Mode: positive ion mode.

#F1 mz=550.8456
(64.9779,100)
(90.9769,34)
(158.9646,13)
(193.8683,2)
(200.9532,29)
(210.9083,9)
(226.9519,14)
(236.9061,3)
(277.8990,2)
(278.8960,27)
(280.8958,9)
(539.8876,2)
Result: Likely inorganic or metal-containing ion. Estimated probability 0.80. Elutes at 501 s.

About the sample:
Acquired on: Q Exactive
Sample: method: Q Exactive, C18 reverse phase, positive mode; run type: blank
Data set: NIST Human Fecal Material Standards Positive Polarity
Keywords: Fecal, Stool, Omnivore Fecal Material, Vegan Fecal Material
